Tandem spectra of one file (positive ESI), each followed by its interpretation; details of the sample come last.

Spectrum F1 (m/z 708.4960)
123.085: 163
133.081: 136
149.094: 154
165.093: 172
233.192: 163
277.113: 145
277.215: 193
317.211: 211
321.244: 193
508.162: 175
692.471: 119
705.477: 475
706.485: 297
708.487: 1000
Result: Best ion formula, uncertain: C36H70NO12+. A better scan would help confirm this. Confidence 0.74. Observed at 6.8 min.
Annotated peaks: 149.094 = C10H13O+; 165.093 = C10H13O2+; 233.192 = C16H25O+; 277.215 = C18H29O2+; 317.211 = C20H29O3+; 321.244 = C20H33O3+

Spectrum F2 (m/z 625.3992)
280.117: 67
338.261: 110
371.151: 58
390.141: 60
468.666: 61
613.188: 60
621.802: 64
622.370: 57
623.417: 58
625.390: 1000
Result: Best ion formula, uncertain: C32H58NaO10+. Another ion of the same compound would help confirm this. Observed at 6.7 min.

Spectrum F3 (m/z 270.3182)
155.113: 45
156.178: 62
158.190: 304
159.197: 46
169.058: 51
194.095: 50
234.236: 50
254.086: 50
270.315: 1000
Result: The ion is C18H40N+. A better scan would help confirm this. Observed at 5.5 min.

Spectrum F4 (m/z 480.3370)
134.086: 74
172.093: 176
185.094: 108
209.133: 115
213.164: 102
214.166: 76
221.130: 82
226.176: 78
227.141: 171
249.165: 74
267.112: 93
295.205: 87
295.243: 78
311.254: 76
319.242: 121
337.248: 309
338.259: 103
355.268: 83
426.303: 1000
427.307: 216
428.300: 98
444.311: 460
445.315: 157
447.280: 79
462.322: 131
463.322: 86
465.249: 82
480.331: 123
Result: Best ion formula, uncertain: C27H46NO6+. Likely class: Steroids and steroid derivatives. Confidence 0.57. Observed at 4.4 min.
Annotated peaks: 209.133 = C16H17+; 213.164 = C16H21+; 221.130 = C17H17+; 227.141 = C16H19O+; 249.165 = C19H21+; 319.242 = C24H31+; 355.268 = C24H35O2+; 426.303 = C27H40NO3+; 428.300 = C23H42NO6+; 444.311 = C27H42NO4+; 462.322 = C27H44NO5+; 480.331 = precursor
Structure candidates for C27H45NO6 [M+H]+, most likely first: Cholylsarcosine, CC(CCC(=O)N(C)CC(=O)O)C1CCC2C3C(O)CC4CC(O)CCC4(C)C3CC(O)C12C 0.21; Ala-CA, CC(NC(=O)CCC(C)C1CCC2C3C(O)CC4CC(O)CCC4(C)C3CC(O)C12C)C(=O)O 0.03; not listed 0.76

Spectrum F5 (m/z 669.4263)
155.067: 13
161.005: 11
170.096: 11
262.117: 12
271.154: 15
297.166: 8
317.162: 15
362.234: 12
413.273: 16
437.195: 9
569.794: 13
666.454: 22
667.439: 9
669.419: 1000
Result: Likely formula C34H62O11 ([M+Na]+, ion C34H62NaO11+). Another ion of the same compound would help confirm this. Confidence 0.77. Observed at 6.8 min.
Annotated peaks: 155.067 = C6H12NaO3+; 161.005 = C3H6NaO6+; 317.162 = C15H25O7+; 413.273 = C19H41O9+; 437.195 = C17H34NaO11+; 669.419 = precursor

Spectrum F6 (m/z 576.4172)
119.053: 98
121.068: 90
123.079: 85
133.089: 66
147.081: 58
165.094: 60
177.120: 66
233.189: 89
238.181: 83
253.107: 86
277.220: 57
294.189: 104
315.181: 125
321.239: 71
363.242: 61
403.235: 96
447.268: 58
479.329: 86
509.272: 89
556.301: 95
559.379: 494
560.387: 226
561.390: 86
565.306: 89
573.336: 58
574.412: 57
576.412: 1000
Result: Best ion formula, uncertain: C30H58NO9+. A better scan would help confirm this. Confidence 0.86. Observed at 6.9 min.
Annotated peaks: 123.079 = C8H11O+; 147.081 = C10H11O+; 233.189 = C16H25O+; 238.181 = C14H24NO2+; 253.107 = C13H17O5+; 277.220 = C18H29O2+; 315.181 = C16H27O6+; 363.242 = C18H35O7+; 403.235 = C20H35O8+; 559.379 = C30H55O9+; 576.412 = precursor

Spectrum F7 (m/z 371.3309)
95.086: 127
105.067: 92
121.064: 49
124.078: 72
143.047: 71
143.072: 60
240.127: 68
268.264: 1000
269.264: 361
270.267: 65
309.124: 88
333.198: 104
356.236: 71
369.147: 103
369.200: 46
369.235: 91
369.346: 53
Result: Best ion formula, uncertain: C21H43N2O3+. Confidence 0.77. Observed at 5.0 min.
Annotated peaks: 95.086 = C7H11+; 105.067 = C3H9N2O2+; 121.064 = C8H9O+; 143.072 = C7H11O3+; 268.264 = C17H34NO+

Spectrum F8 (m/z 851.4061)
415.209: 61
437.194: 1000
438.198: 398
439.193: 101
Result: Best ion formula, uncertain: C48H60NaO12+. Confidence 0.79. Observed at 5.1 min.

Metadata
Sample origin: Cyanobacteria
Mass spectrometer: maXis
Preparation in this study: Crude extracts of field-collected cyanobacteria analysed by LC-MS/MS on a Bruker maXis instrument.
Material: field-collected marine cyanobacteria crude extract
Method: maXis LC-MS/MS
Dataset: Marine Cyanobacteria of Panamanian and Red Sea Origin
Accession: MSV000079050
